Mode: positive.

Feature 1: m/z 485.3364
vs (above 70% of base peak): 485.337 [C29H45N2O4+ precursor]. m (10-30%): 212.079; 153.066 [C7H9N2O2+]. w (below 10%): 137.133; 95.086 [C7H11+]; 98.985; 173.021; 107.086 [C8H11+]; 483.337; 93.070 [C7H9+]; 109.102 [C8H13+]; 142.123 [C8H16NO+]; 105.070 [C8H9+]; 133.102; 221.129 [C12H17N2O2+]; 236.149; 121.102; 293.148 [C15H21N2O4+]; 81.071 [C6H9+]; 145.101 [C11H13+]; 206.118 [C12H16NO2+]; 180.091.
Result: Likely formula C29H44N2O4 ([M+H]+, ion C29H45N2O4+). This scan alone may not settle the call. Confidence 0.73. It comes off at 11.6 min.

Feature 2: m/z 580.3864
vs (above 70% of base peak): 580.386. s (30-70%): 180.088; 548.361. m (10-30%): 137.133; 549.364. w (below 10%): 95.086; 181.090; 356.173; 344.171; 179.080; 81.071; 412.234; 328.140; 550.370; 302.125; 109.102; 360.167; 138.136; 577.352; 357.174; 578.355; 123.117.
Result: Mass differences fit CH4O to 548.361. By mass alone: 95.086 C7H11+. Tentative formulas, best first: C32H54NO8+ (86% of fragment height). It comes off at 11.6 min.

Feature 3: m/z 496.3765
vs (above 70% of base peak): 496.377 [C25H55NO6P+ precursor]; 104.107 [C5H14NO+]. s (30-70%): 184.073 [C5H15NO4P+]. m (10-30%): 125.000 [C2H6O4P+]; 86.097 [C5H12N+]. w (below 10%): 95.086 [C7H11+]; 81.071 [C6H9+]; 109.065 [C7H9O+]; 70.066 [C4H8N+]; 137.133; 133.102; 183.102 [C10H15O3+]; 107.086 [C8H11+]; 166.063 [C5H13NO3P+]; 494.295; 243.211 [C18H27+]; 109.102 [C8H13+]; 135.117; 105.110; 105.070 [C8H9+]; 121.102; 127.075 [C7H11O2+].
Result: A weak lead: LPC O-17:0, C25H54NO6P, [M+H]+. This scan alone may not settle the call. Confidence 0.58. It comes off at 11.5 min.

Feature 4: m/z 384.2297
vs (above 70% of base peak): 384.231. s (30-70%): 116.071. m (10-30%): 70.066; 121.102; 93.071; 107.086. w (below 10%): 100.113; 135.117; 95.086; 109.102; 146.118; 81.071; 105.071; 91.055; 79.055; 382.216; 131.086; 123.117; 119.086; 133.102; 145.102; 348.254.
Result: By mass alone: 145.102 C11H13+, 131.086 C10H11+, 119.086 C9H11+, 116.071 C5H10NO2+, 109.102 C8H13+, 107.086 C8H11+, 105.071 C8H9+, 100.113 C6H14N+, 95.086 C7H11+, 93.071 C7H9+, 91.055 C7H7+, 81.071 C6H9+, 79.055 C6H7+, 70.066 C4H8N+. Possible markers: 70.066 (proline immonium). Tentative formulas, best first: C20H35NO4P+ (100% of fragment height). It comes off at 11.5 min.

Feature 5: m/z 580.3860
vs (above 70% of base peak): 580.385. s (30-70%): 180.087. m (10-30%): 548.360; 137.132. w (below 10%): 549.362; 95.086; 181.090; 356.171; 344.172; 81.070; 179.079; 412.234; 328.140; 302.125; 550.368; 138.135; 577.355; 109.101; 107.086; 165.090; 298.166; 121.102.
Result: Mass differences fit CH4O to 548.360. By mass alone: 95.086 C7H11+, 81.070 C6H9+. Tentative formulas, best first: C32H54NO8+ (86% of fragment height). It comes off at 11.6 min.

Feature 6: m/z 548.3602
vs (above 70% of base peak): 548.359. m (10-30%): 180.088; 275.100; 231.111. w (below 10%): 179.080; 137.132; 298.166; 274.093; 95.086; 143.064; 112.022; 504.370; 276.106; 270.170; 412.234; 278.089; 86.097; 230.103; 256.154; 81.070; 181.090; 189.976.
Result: Mass differences fit CO2 to 504.370. By mass alone: 95.086 C7H11+, 86.097 C5H12N+, 81.070 C6H9+. It comes off at 11.4 min.

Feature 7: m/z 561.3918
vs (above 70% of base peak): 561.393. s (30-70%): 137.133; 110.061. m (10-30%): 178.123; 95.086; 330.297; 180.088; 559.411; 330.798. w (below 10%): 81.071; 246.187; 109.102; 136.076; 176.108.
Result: By mass alone: 136.076 C8H10NO+, 110.061 C6H8NO+, 109.102 C8H13+, 95.086 C7H11+, 81.071 C6H9+. It comes off at 11.5 min.

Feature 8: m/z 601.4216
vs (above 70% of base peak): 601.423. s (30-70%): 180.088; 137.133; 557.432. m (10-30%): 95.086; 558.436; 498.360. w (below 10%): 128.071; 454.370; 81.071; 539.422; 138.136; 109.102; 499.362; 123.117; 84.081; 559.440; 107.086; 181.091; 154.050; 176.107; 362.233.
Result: Mass differences fit CO2 to 557.432. By mass alone: 109.102 C8H13+, 95.086 C7H11+, 84.081 C5H10N+, 81.071 C6H9+. Tentative formulas, best first: C35H57N2O6+ (84% of fragment height). It comes off at 11.5 min.

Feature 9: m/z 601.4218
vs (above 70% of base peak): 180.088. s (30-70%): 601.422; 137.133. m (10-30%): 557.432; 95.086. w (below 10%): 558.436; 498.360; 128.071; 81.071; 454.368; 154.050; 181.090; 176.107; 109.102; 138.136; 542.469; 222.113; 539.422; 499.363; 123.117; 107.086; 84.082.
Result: Mass differences fit CO2 to 557.432. By mass alone: 95.086 C7H11+, 81.071 C6H9+. Tentative formulas, best first: C35H57N2O6+ (85% of fragment height). It comes off at 11.5 min.

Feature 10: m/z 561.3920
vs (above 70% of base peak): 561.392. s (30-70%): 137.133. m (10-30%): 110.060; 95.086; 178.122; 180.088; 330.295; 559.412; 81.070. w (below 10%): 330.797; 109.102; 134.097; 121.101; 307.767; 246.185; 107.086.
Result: By mass alone: 134.097 C9H12N+, 109.102 C8H13+, 107.086 C8H11+, 95.086 C7H11+, 81.070 C6H9+. It comes off at 11.5 min.

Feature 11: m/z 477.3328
vs (above 70% of base peak): 151.148 [C11H19+]; 477.333 [C30H46NaO3+ precursor]. s (30-70%): 308.222; 95.086 [C7H11+]. m (10-30%): 109.102 [C8H13+]; 211.170 [C13H23O2+]; 280.228; 249.160; 179.143 [C12H19O+]; 309.226; 152.152; 123.117; 221.165. w (below 10%): 81.071 [C6H9+]; 276.196; 121.101; 445.307 [C29H42NaO2+]; 137.132; 161.133 [C12H17+]; 107.086 [C8H11+]; 123.081 [C8H11O+]; 119.085 [C9H11+].
Result: Best ion formula, uncertain: C30H46NaO3+. This ion alone may not settle the call. Confidence 0.86. It comes off at 11.5 min.

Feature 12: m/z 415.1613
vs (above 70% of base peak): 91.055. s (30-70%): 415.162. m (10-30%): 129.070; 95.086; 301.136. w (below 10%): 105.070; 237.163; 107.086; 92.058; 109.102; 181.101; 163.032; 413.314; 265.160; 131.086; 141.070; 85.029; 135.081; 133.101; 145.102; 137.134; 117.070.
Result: Mass differences fit C12H20O10 to 91.055. By mass alone: 141.070 C11H9+, 131.086 C10H11+, 129.070 C10H9+, 109.102 C8H13+, 107.086 C8H11+, 105.070 C8H9+, 95.086 C7H11+, 91.055 C7H7+, 85.029 C4H5O2+. Possible markers: 91.055 (benzyl or tropylium). It comes off at 11.5 min.

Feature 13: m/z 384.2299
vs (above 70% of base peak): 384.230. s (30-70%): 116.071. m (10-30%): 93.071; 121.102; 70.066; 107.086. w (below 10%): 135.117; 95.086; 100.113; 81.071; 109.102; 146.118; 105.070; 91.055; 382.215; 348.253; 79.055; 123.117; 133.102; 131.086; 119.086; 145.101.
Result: By mass alone: 145.101 C11H13+, 131.086 C10H11+, 119.086 C9H11+, 116.071 C5H10NO2+, 109.102 C8H13+, 107.086 C8H11+, 105.070 C8H9+, 100.113 C6H14N+, 95.086 C7H11+, 93.071 C7H9+, 91.055 C7H7+, 81.071 C6H9+, 79.055 C6H7+, 70.066 C4H8N+. Possible markers: 70.066 (proline immonium). Tentative formulas, best first: C20H35NO4P+ (97% of fragment height); C19H34N3O3S+ (97% of fragment height). It comes off at 11.5 min.

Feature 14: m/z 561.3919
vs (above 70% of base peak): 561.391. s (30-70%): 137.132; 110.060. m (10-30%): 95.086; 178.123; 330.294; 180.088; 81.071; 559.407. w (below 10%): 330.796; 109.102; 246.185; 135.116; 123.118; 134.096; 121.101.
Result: By mass alone: 134.096 C9H12N+, 109.102 C8H13+, 95.086 C7H11+, 81.071 C6H9+. Tentative formulas, best first: C32H53N2O6+ (89% of fragment height). It comes off at 11.4 min.

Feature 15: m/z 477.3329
vs (above 70% of base peak): 151.148 [C11H19+]. s (30-70%): 477.334 [C30H46NaO3+ precursor]; 308.223; 95.086 [C7H11+]; 109.102 [C8H13+]. m (10-30%): 211.169 [C13H23O2+]; 280.228; 179.143 [C12H19O+]; 249.160; 309.226; 137.132; 221.165; 152.151; 81.071 [C6H9+]. w (below 10%): 123.117; 276.197; 107.086 [C8H11+]; 121.102; 445.307 [C29H42NaO2+]; 161.132 [C12H17+]; 155.064; 119.086 [C9H11+].
Result: Best ion formula, uncertain: C30H46NaO3+. This ion alone may not settle the call. Confidence 0.89. It comes off at 11.5 min.

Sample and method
Sample origin: Tethya (sponge)
Sample metadata: material: frozen sponge tissue; method: C18 reversed phase, positive ESI, Bruker ImpactII Qq-TOF; extract: dichloromethane-methanol (1:1); setting: Solomon Islands
Study: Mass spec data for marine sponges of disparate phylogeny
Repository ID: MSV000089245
